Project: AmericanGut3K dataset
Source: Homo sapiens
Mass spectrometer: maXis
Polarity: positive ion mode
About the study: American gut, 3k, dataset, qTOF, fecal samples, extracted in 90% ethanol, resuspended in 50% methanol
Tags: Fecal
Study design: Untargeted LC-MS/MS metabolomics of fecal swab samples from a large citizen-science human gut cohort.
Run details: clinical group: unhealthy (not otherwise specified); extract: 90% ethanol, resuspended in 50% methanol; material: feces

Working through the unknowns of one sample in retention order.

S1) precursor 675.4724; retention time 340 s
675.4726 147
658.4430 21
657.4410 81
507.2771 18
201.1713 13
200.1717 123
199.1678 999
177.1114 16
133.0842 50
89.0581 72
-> [M+NH4]+ of C32H64O13; best candidate, uncertain: CCCCCCCCCC(=O)OCCOCCOCCOCCOCCOCCOCCOCCOCCOCCOCCO. Likely class: Fatty Acyls. What was isolated is the M+1 isotope of that ion. (p = 0.63)

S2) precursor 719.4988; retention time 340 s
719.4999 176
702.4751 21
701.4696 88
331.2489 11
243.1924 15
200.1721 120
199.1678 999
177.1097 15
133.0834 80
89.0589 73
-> Likely formula C34H68O14 ([M+NH4]+, ion C34H72NO14+). What was isolated is the M+1 isotope of that ion. (p = 0.80)

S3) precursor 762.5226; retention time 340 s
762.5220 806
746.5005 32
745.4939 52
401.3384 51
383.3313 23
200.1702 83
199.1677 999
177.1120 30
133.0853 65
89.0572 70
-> [M+NH4]+ of C36H72O15, probably CCCCCCCCCC(=O)OCCOCCOCCOCCOCCOCCOCCOCCOCCOCCOCCOCCOCCO. Likely class: Fatty Acyls. (p = 0.73).
Ranked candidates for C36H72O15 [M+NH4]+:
- CCCCCCCCCC(=O)OCCOCCOCCOCCOCCOCCOCCOCCOCCOCCOCCOCCOCCO (0.73)
- something else (0.27)
Annotated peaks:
- m/z 762.5220 precursor
- m/z 745.4939 C36H73O15+ (NH3 lost)
- m/z 401.3384 C27H45O2+
- m/z 199.1677 C12H23O2+ (*CCOC(=O)CCCCCCCCC)

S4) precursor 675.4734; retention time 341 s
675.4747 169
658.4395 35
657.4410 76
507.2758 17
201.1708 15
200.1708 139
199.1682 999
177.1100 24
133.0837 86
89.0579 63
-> [M+NH4]+ of C32H64O13; best candidate, uncertain: CCCCCCCCCC(=O)OCCOCCOCCOCCOCCOCCOCCOCCOCCOCCOCCO. What was isolated is the M+1 isotope of that ion. (p = 0.54)

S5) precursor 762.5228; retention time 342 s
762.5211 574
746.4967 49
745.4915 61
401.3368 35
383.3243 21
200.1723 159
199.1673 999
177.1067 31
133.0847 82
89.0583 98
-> Tentative composition C36H76NO15+. Another ion of the same compound would help confirm this.

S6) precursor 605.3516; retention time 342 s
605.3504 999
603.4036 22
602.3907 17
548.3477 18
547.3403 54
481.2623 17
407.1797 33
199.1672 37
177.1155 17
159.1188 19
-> Ion formula C28H54NaO12+; adduct and structure open. This scan alone may not settle the call.

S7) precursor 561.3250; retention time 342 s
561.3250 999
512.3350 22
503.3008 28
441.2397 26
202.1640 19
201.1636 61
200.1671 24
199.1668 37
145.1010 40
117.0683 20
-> Tentative composition C26H50NaO11+. This scan alone may not settle the call.

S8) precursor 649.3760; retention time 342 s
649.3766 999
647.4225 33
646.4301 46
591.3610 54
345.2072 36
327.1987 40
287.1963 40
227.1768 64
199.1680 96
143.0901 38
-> Tentative composition C30H58NaO13+. This scan alone may not settle the call.

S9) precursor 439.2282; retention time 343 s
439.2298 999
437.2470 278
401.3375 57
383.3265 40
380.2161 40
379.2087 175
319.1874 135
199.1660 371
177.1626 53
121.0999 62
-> Tentative composition C21H36NaO8+. This scan alone may not settle the call.

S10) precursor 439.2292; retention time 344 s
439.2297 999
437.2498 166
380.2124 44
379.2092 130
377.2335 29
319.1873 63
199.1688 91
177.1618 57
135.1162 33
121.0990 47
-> Likely formula C21H36O8 ([M+Na]+, ion C21H36NaO8+). Likely class: Carboxylic acids and derivatives. (p = 0.94).
Annotated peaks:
- m/z 439.2297 precursor
- m/z 379.2092 C19H32NaO6+ (C2H4O2 lost)
- m/z 319.1873 C17H28NaO4+ (C4H8O4 lost)
- m/z 199.1688 C12H23O2+
- m/z 135.1162 C10H15+

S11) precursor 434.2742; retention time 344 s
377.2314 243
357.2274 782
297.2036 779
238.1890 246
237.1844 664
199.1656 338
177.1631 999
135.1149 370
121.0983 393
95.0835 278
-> Tentative composition C21H40NO8+. This scan alone may not settle the call. (p = 0.81).
Annotated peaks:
- m/z 357.2274 C19H33O6+ (C2H7NO2 lost)
- m/z 297.2036 C17H29O4+ (C4H11NO4 lost)
- m/z 237.1844 C15H25O2+ (C6H15NO6 lost)
- m/z 177.1631 C13H21+

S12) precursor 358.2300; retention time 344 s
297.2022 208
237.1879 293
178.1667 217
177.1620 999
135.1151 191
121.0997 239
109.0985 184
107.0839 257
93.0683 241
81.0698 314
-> Small ions: 81.0698 C6H9+.

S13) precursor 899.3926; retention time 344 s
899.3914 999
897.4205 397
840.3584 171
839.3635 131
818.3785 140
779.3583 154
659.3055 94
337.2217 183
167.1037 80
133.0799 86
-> Tentative composition C41H64NaO20+. This scan alone may not settle the call.

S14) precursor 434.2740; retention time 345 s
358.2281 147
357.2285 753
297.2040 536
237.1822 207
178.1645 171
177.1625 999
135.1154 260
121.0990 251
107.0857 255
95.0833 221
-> Likely formula C21H36O8 ([M+NH4]+, ion C21H40NO8+). This scan alone may not settle the call. (p = 0.92).
Ranked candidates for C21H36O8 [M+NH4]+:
- [7-acetyloxy-4,4-bis(3-acetyloxypropyl)heptyl] acetate, CC(=O)OCCCC(CCCOC(C)=O)(CCCOC(C)=O)CCCOC(C)=O (0.18)
- [(2S,3S,4R)-2,3,4-triacetyloxytridecyl] acetate, CCCCCCCCCC(OC(C)=O)C(OC(C)=O)C(COC(C)=O)OC(C)=O (0.03)
- something else (0.79)
Annotated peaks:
- m/z 357.2285 C19H33O6+ (C2H7NO2 lost)
- m/z 297.2040 C17H29O4+ (C4H11NO4 lost)
- m/z 177.1625 C13H21+
- m/z 107.0857 C8H11+

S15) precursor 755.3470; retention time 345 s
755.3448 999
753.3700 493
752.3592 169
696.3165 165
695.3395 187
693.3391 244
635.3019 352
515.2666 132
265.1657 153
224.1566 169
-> Tentative composition C35H56NaO16+. Another ion of the same compound would help confirm this.
